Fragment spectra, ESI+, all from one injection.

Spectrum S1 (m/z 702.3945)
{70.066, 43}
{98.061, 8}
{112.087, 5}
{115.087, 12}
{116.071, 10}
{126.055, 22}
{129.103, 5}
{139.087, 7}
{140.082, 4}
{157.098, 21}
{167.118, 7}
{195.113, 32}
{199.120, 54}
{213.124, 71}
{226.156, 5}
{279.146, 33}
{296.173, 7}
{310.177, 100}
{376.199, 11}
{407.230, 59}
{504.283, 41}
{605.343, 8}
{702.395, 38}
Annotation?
Small ions: 116.071 C5H10NO2+, 115.087 C5H11N2O+, 112.087 C5H10N3+, 98.061 C5H8NO+, 70.066 C4H8N+. Possible markers: 70.066 (proline immonium). Ranked ion formulas (unconfirmed): C39H50F2N7O3+ (100% of fragment height). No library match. Observed at 505 s.

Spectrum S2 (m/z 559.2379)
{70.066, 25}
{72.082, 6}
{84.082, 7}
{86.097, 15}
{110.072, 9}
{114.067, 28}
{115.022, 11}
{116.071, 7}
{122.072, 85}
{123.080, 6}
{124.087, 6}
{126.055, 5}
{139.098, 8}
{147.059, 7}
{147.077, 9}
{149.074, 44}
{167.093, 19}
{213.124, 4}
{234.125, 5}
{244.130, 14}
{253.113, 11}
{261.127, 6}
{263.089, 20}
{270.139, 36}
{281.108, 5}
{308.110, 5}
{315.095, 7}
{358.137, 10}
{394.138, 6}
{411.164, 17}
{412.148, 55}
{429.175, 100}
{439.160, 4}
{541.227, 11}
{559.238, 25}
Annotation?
Likely formula C23H38N6O6S2 ([M+H]+, ion C23H39N6O6S2+). Observed at 505 s.
Possible structures for C23H38N6O6S2 [M+H]+ (probability): CC(=C(CCO)SSCCNC(=O)CCNC(=O)C(O)C(C)(C)CO)N(C=O)Cc1cnc(C)nc1N (in silico), p=10% | something else, p=90%
Peak formulas, by exact mass: 70.066: C4H8N+ | 72.082: C4H10N+ | 84.082: C5H10N+ | 86.097: C5H12N+ | 110.072: C5H8N3+ | 114.067: C4H8N3O+ | 115.022: C5H7OS+ | 122.072: C6H8N3+ | 124.087: C6H10N3+ | 126.055: C6H8NO2+ | 139.098: C6H11N4+ | 147.059: C5H11N2OS+ | 147.077: C5H11N2O3+ | 167.093: C7H11N4O+ | 213.124: C10H17N2O3+ | 234.125: C12H16N3O2+ | 244.130: C10H18N3O4+ | 308.110: C11H22N3O3S2+ | 412.148: C17H26N5O3S2+ (C6H13NO3 lost) | 429.175: C17H29N6O3S2+ (C6H10O3 lost) | 439.160: C18H27N6O3S2+ (C5H12O3 lost) | 541.227: C23H37N6O5S2+ (H2O lost) | 559.238: C23H39N6O6S2+ precursor

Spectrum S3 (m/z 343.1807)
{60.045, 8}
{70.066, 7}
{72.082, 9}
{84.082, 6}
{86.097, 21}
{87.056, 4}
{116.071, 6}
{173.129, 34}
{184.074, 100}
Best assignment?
Small ions: 116.071 C5H10NO2+, 86.097 C5H12N+, 84.082 C5H10N+, 72.082 C4H10N+, 70.066 C4H8N+, 60.045 C2H6NO+. No formula scored well. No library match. Observed at 505 s.

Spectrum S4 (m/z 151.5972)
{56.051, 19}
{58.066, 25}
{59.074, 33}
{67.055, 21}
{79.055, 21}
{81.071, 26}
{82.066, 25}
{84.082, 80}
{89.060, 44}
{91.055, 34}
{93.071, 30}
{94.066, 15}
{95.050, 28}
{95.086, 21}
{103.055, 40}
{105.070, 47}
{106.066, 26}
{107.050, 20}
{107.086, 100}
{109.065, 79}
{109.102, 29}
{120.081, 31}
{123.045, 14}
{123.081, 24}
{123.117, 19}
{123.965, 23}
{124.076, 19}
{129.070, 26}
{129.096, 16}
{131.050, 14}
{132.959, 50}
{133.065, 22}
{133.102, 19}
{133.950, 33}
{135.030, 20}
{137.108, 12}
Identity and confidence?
No formula scored well. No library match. Observed at 507 s.

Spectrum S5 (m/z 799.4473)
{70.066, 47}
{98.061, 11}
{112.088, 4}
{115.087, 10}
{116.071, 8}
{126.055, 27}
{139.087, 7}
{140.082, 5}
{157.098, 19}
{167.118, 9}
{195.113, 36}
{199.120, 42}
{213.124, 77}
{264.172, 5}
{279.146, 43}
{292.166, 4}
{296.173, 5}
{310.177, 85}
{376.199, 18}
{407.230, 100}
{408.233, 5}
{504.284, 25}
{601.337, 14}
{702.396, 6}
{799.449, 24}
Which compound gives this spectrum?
Small ions: 116.071 C5H10NO2+, 115.087 C5H11N2O+, 98.061 C5H8NO+, 70.066 C4H8N+. Possible markers: 70.066 (proline immonium). No formula scored well. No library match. Observed at 508 s.

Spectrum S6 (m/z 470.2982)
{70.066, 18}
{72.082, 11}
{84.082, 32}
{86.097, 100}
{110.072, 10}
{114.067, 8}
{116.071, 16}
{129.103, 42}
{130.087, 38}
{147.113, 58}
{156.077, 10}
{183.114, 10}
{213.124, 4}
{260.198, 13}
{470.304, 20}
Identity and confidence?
Ion formula probably C22H40N5O6+. Observed at 508 s.
Peak formulas, by exact mass: 70.066: C4H8N+ | 72.082: C4H10N+ | 84.082: C5H10N+ | 86.097: C5H12N+ | 110.072: C5H8N3+ | 114.067: C4H8N3O+ | 116.071: C5H10NO2+ | 129.103: C6H13N2O+ | 130.087: C6H12NO2+ | 147.113: C6H15N2O2+ | 156.077: C6H10N3O2+ | 183.114: C9H15N2O2+ | 213.124: C10H17N2O3+ | 260.198: C12H26N3O3+ | 470.304: C22H40N5O6+ precursor

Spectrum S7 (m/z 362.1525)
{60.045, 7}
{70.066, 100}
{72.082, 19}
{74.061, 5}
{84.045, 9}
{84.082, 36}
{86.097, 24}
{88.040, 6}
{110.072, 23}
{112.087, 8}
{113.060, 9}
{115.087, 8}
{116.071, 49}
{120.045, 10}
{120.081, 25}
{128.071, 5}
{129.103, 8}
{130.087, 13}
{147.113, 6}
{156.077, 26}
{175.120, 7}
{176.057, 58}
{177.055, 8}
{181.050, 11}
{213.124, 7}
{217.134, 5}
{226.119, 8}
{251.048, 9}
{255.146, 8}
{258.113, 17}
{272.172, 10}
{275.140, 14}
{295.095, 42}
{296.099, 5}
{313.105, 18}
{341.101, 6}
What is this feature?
Small ions: 156.077 C6H10N3O2+, 147.113 C6H15N2O2+, 130.087 C6H12NO2+, 128.071 C6H10NO2+, 120.081 C8H10N+, 116.071 C5H10NO2+, 115.087 C5H11N2O+, 113.060 C6H9O2+, 112.087 C5H10N3+, 88.040 C3H6NO2+, 86.097 C5H12N+, 84.082 C5H10N+, 84.045 C4H6NO+, 74.061 C3H8NO+, 72.082 C4H10N+, 70.066 C4H8N+, 60.045 C2H6NO+. Possible markers: 120.081 (phenylalanine immonium), 86.097 (leucine or isoleucine immonium), 84.082 (lysine or pipecolate immonium). No formula scored well. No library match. Observed at 510 s.

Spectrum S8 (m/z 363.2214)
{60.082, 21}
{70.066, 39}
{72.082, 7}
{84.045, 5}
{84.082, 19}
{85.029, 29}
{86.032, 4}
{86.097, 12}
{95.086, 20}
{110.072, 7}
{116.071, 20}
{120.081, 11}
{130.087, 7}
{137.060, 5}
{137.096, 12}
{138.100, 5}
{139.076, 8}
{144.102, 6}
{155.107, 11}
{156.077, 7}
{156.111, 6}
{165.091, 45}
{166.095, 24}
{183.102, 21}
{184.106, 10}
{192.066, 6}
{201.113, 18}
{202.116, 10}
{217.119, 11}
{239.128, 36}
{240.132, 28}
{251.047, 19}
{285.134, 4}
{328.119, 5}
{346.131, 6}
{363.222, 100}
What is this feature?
Probably CAR 10:1;O3, C17H31NO7, as [M+H]+. The selected precursor is its M+1 isotope peak. Observed at 516 s.

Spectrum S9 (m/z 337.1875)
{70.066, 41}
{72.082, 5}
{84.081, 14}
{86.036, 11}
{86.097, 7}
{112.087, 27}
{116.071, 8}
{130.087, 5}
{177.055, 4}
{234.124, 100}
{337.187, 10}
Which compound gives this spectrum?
Likely formula C16H24N4O4 ([M+H]+, ion C16H25N4O4+). Observed at 519 s.
Peak formulas, by exact mass: 70.066: C4H8N+ | 72.082: C4H10N+ | 84.081: C5H10N+ | 86.097: C5H12N+ | 112.087: C5H10N3+ | 116.071: C5H10NO2+ | 130.087: C6H12NO2+ | 177.055: C10H9O3+ (C6H16N4O lost) | 234.124: C12H16N3O2+ (C4H9NO2 lost) | 337.187: C16H25N4O4+ precursor

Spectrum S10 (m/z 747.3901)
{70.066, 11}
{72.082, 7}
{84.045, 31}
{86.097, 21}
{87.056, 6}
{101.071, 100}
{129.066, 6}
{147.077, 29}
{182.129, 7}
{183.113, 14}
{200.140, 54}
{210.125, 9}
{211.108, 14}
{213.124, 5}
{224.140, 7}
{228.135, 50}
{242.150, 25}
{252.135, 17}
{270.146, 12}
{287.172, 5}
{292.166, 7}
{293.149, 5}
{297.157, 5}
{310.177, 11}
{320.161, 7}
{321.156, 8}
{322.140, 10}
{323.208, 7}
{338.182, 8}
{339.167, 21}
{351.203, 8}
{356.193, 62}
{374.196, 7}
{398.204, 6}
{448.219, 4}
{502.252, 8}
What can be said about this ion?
Small ions: 147.077 C5H11N2O3+, 129.066 C5H9N2O2+, 101.071 C4H9N2O+, 87.056 C3H7N2O+, 86.097 C5H12N+, 84.045 C4H6NO+, 72.082 C4H10N+, 70.066 C4H8N+. Possible markers: 86.097 (leucine or isoleucine immonium), 84.045 (glutamate or glutamine fragment). No formula scored well. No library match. Observed at 519 s.

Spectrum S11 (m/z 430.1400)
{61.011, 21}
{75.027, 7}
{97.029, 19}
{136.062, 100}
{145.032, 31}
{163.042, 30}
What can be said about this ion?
Likely formula C16H23N5O7S ([M+H]+, ion C16H24N5O7S+). Observed at 520 s.
Possible structures for C16H23N5O7S [M+H]+ (probability): CSCC1OC(n2cnc3c(NC4OC(CO)C(O)C4O)ncnc32)C(O)C1O (in silico), p=20% | something else, p=80%
Peak formulas, by exact mass: 61.011: C2H5S+ | 75.027: C3H7S+ | 97.029: C5H5O2+ | 145.032: C6H9O2S+

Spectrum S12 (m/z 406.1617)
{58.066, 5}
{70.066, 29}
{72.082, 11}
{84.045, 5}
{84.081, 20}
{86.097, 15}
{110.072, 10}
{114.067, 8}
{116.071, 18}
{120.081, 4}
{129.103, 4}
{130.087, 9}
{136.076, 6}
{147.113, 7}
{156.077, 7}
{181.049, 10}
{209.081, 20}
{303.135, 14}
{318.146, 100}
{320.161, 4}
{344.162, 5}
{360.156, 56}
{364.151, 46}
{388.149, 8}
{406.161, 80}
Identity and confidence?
Ion formula probably C19H24N3O7+. Observed at 520 s.
Peak formulas, by exact mass: 58.066: C3H8N+ | 70.066: C4H8N+ | 72.082: C4H10N+ | 84.045: C4H6NO+ | 84.081: C5H10N+ | 86.097: C5H12N+ | 110.072: C5H8N3+ | 114.067: C4H8N3O+ | 116.071: C5H10NO2+ | 120.081: C8H10N+ | 129.103: C6H13N2O+ | 130.087: C6H12NO2+ | 136.076: C8H10NO+ | 147.113: C6H15N2O2+ | 156.077: C6H10N3O2+ | 181.049: C9H9O4+ | 209.081: C11H13O4+ (C8H11N3O3 lost) | 303.135: C16H19N2O4+ (C3H5NO3 lost) | 318.146: C16H20N3O4+ (C3H4O3 lost) | 320.161: C16H22N3O4+ (C3H2O3 lost) | 344.162: C18H22N3O4+ (CH2O3 lost) | 360.156: C18H22N3O5+ (CH2O2 lost) | 364.151: C17H22N3O6+ (C2H2O lost) | 406.161: C19H24N3O7+ precursor

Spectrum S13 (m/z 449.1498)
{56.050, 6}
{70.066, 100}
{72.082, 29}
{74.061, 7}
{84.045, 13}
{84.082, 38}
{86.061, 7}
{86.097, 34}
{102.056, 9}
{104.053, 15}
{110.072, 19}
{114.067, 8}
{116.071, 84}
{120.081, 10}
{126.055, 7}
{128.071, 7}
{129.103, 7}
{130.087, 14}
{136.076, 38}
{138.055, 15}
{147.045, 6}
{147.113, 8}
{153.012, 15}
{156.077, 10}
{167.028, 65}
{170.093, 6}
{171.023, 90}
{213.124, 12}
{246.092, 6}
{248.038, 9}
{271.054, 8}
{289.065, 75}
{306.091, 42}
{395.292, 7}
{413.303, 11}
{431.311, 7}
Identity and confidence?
Small ions: 170.093 C7H12N3O2+, 156.077 C6H10N3O2+, 147.113 C6H15N2O2+, 120.081 C8H10N+, 116.071 C5H10NO2+, 110.072 C5H8N3+, 102.056 C4H8NO2+, 86.097 C5H12N+, 86.061 C4H8NO+, 84.082 C5H10N+, 84.045 C4H6NO+, 74.061 C3H8NO+, 72.082 C4H10N+, 70.066 C4H8N+, 56.050 C3H6N+. Possible markers: 110.072 (histidine immonium), 86.097 (leucine or isoleucine immonium), 84.082 (lysine or pipecolate immonium). Ranked ion formulas (unconfirmed): C20H25N4O6S+ (97% of fragment height). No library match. Observed at 521 s.

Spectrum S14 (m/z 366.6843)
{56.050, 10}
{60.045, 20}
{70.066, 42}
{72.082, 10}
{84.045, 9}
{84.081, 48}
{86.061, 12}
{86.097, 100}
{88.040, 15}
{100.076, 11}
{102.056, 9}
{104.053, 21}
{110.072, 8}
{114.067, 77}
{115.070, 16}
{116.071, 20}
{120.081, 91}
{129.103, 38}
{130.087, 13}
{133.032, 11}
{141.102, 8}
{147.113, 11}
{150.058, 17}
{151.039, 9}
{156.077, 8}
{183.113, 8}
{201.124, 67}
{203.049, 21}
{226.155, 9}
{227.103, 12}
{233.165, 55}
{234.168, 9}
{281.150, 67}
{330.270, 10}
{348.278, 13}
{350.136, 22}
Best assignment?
Small ions: 156.077 C6H10N3O2+, 147.113 C6H15N2O2+, 120.081 C8H10N+, 116.071 C5H10NO2+, 114.067 C4H8N3O+, 102.056 C4H8NO2+, 100.076 C5H10NO+, 88.040 C3H6NO2+, 86.097 C5H12N+, 86.061 C4H8NO+, 84.081 C5H10N+, 84.045 C4H6NO+, 72.082 C4H10N+, 70.066 C4H8N+, 60.045 C2H6NO+, 56.050 C3H6N+. Possible markers: 120.081 (phenylalanine immonium), 86.097 (leucine or isoleucine immonium), 84.081 (lysine or pipecolate immonium). No formula scored well. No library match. Observed at 521 s.

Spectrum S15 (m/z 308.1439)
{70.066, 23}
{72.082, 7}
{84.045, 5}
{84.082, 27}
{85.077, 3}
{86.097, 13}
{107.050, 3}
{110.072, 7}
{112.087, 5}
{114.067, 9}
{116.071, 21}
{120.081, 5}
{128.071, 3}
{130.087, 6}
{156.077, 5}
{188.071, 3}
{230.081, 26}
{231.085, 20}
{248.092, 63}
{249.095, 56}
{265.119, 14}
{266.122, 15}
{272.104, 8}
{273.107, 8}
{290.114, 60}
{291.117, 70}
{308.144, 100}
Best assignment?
Precursor loses NH3 to 291.117, H2O + NH3 to 273.107. Small ions: 156.077 C6H10N3O2+, 120.081 C8H10N+, 116.071 C5H10NO2+, 114.067 C4H8N3O+, 112.087 C5H10N3+, 110.072 C5H8N3+, 86.097 C5H12N+, 84.082 C5H10N+, 84.045 C4H6NO+, 72.082 C4H10N+, 70.066 C4H8N+. Possible markers: 86.097 (leucine or isoleucine immonium), 84.082 (lysine or pipecolate immonium), 70.066 (proline immonium). No formula scored well. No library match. Observed at 521 s.

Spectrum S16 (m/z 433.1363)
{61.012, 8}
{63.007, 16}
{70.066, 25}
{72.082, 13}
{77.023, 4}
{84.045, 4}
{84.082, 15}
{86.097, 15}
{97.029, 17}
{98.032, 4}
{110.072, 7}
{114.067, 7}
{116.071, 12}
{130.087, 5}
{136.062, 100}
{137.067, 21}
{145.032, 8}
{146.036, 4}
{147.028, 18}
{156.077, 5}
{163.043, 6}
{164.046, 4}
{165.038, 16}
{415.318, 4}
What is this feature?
Small ions: 116.071 C5H10NO2+, 114.067 C4H8N3O+, 110.072 C5H8N3+, 97.029 C5H5O2+, 86.097 C5H12N+, 84.082 C5H10N+, 72.082 C4H10N+, 70.066 C4H8N+. Possible markers: 70.066 (proline immonium). No formula scored well. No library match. Observed at 523 s.

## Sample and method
Species: Mus musculus
MS platform: Q-Exactive
Study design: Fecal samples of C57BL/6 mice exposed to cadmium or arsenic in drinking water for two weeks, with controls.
Time: 2 weeks exposure
Strain: C57BL/6
Method: nanoLC Q-Exactive positive DDA
Medium: drinking water
Material: feces
Dataset: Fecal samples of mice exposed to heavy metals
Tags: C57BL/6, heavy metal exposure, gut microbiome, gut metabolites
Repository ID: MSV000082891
